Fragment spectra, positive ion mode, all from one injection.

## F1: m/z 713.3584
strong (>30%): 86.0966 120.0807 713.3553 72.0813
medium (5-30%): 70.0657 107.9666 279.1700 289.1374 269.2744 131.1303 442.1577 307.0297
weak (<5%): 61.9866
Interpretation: By mass alone: 120.0807 C8H10N+, 86.0966 C5H12N+, 72.0813 C4H10N+, 70.0657 C4H8N+. Possible markers: 120.0807 (phenylalanine immonium), 86.0966 (leucine or isoleucine immonium), 70.0657 (proline immonium). Formula: undetermined. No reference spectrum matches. RT = 11.8 min

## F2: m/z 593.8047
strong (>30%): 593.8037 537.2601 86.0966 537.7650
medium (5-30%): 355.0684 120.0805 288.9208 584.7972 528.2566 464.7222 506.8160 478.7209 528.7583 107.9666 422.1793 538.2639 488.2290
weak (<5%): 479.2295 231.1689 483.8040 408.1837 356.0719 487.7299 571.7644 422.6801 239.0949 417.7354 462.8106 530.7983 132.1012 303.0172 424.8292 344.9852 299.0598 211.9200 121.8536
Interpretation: By mass alone: 120.0805 C8H10N+, 86.0966 C5H12N+. Possible markers: 120.0805 (phenylalanine immonium), 86.0966 (leucine or isoleucine immonium). Formula: undetermined. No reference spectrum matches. RT = 11.9 min

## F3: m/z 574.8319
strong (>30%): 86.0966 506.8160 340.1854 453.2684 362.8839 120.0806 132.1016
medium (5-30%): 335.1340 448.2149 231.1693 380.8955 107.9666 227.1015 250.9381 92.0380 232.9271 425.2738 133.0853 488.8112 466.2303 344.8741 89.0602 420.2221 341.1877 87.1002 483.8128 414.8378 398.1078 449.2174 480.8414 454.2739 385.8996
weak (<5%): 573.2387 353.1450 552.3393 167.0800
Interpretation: By mass alone: 120.0806 C8H10N+, 89.0602 C4H9O2+, 86.0966 C5H12N+. Possible markers: 120.0806 (phenylalanine immonium), 86.0966 (leucine or isoleucine immonium). Formula: undetermined. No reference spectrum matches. RT = 11.9 min

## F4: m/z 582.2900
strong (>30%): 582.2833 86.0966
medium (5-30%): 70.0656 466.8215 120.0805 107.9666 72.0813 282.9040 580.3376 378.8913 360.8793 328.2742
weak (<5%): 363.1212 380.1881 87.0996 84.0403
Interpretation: By mass alone: 120.0805 C8H10N+, 86.0966 C5H12N+, 72.0813 C4H10N+, 70.0656 C4H8N+. Possible markers: 120.0805 (phenylalanine immonium), 86.0966 (leucine or isoleucine immonium), 70.0656 (proline immonium). Formula: undetermined. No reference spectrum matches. RT = 11.9 min

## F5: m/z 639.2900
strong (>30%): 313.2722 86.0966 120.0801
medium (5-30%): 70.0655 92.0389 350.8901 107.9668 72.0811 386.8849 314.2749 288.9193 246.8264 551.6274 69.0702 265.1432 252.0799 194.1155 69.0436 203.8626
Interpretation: By mass alone: 86.0966 C5H12N+, 72.0811 C4H10N+, 70.0655 C4H8N+, 69.0702 C5H9+. Possible markers: 86.0966 (leucine or isoleucine immonium), 70.0655 (proline immonium). Formula: undetermined. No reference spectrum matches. RT = 11.9 min

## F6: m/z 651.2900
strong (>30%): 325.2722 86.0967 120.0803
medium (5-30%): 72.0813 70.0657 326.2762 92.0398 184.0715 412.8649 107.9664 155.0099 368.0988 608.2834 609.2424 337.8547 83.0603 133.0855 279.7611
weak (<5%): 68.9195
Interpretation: By mass alone: 120.0803 C8H10N+, 86.0967 C5H12N+, 83.0603 C4H7N2+, 72.0813 C4H10N+, 70.0657 C4H8N+. Possible markers: 120.0803 (phenylalanine immonium), 70.0657 (proline immonium). Formula: undetermined. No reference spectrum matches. RT = 11.9 min

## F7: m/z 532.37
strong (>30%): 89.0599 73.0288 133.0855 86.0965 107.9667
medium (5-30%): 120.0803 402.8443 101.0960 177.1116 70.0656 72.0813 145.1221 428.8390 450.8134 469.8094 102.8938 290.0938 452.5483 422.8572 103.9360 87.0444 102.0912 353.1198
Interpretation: By mass alone: 89.0599 C4H9O2+, 87.0444 C4H7O2+, 86.0965 C5H12N+, 73.0288 C3H5O2+, 72.0813 C4H10N+, 70.0656 C4H8N+. Possible markers: 89.0599 (polyethylene glycol unit), 86.0965 (leucine or isoleucine immonium). Formula: undetermined. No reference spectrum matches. RT = 12.0 min

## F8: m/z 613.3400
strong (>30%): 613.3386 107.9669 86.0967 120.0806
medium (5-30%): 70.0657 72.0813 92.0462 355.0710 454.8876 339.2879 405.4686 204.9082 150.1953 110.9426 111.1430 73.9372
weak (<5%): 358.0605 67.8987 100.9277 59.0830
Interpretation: By mass alone: 120.0806 C8H10N+, 86.0967 C5H12N+, 72.0813 C4H10N+, 70.0657 C4H8N+. Possible markers: 120.0806 (phenylalanine immonium), 86.0967 (leucine or isoleucine immonium), 70.0657 (proline immonium). Formula: undetermined. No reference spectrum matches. RT = 12.0 min

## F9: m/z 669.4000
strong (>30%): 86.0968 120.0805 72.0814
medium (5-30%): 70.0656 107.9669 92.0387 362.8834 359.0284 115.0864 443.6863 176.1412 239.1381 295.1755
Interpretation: By mass alone: 120.0805 C8H10N+, 115.0864 C5H11N2O+, 86.0968 C5H12N+, 72.0814 C4H10N+, 70.0656 C4H8N+. Possible markers: 120.0805 (phenylalanine immonium), 86.0968 (leucine or isoleucine immonium), 70.0656 (proline immonium). Formula: undetermined. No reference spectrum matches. RT = 12.0 min

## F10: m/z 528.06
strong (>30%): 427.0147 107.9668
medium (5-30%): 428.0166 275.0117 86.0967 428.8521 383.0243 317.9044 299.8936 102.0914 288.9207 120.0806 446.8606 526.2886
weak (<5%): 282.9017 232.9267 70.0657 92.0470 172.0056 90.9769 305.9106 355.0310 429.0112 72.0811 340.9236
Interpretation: By mass alone: 120.0806 C8H10N+, 86.0967 C5H12N+. Formula: undetermined. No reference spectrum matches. RT = 12.0 min

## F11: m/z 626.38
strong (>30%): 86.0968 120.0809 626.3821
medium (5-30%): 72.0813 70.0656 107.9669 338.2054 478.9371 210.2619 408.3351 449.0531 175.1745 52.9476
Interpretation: By mass alone: 120.0809 C8H10N+, 86.0968 C5H12N+, 72.0813 C4H10N+, 70.0656 C4H8N+. Possible markers: 120.0809 (phenylalanine immonium), 86.0968 (leucine or isoleucine immonium), 70.0656 (proline immonium). Formula: undetermined. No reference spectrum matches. RT = 12.0 min

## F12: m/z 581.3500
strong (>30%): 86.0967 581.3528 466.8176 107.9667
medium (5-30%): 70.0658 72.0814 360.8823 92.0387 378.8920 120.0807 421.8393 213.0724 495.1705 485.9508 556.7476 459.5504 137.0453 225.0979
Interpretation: By mass alone: 120.0807 C8H10N+, 86.0967 C5H12N+, 72.0814 C4H10N+, 70.0658 C4H8N+. Possible markers: 120.0807 (phenylalanine immonium), 86.0967 (leucine or isoleucine immonium), 70.0658 (proline immonium). Formula: undetermined. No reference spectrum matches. RT = 12.1 min

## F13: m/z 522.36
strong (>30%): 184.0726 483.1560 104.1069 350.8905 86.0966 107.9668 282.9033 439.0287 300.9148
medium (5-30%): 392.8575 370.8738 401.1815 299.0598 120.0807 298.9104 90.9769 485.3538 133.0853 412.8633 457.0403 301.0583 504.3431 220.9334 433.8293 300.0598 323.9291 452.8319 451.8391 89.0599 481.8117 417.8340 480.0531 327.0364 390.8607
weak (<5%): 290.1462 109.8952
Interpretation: By mass alone: 120.0807 C8H10N+, 104.1069 C5H14NO+, 89.0599 C4H9O2+, 86.0966 C5H12N+. Possible markers: 120.0807 (phenylalanine immonium), 104.1069 (choline). Formula: undetermined. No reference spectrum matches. RT = 12.1 min

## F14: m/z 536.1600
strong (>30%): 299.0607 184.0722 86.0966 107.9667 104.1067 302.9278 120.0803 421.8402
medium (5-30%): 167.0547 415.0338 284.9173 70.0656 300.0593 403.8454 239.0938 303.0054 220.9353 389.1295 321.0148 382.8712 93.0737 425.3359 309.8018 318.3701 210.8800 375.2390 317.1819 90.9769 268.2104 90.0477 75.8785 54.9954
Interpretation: By mass alone: 104.1067 C5H14NO+, 86.0966 C5H12N+, 70.0656 C4H8N+. Possible markers: 104.1067 (choline). Formula: undetermined. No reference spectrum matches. RT = 12.2 min

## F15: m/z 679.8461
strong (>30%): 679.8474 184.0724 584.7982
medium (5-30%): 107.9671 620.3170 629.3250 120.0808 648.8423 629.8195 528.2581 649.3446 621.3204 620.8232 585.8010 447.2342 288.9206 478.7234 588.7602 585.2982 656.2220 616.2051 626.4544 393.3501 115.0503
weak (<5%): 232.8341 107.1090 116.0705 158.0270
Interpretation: By mass alone: 120.0808 C8H10N+, 116.0705 C5H10NO2+, 115.0503 C4H7N2O2+. Possible markers: 120.0808 (phenylalanine immonium). Formula: undetermined. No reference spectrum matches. RT = 12.2 min

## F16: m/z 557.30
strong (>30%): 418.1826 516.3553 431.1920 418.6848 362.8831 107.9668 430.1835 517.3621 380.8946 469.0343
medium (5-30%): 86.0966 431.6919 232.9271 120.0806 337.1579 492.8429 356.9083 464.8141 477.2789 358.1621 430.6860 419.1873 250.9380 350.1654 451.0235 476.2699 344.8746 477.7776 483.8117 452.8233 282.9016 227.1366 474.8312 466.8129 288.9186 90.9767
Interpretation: By mass alone: 120.0806 C8H10N+, 86.0966 C5H12N+. Possible markers: 120.0806 (phenylalanine immonium), 86.0966 (leucine or isoleucine immonium). Formula: undetermined. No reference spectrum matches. RT = 12.2 min

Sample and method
Organism or sample type: Nostoc punctiforme
Acquired on: Q Exactive
Preparation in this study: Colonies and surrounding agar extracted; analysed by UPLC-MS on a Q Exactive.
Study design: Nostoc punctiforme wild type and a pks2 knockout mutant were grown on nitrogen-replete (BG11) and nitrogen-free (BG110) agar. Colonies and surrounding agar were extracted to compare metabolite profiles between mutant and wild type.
Extract: agar surrounding colonies
Strain: ATCC 29133 (PCC 73102)
Genotype: wild type
Title: Nostoc punctiforme ATCC 29133
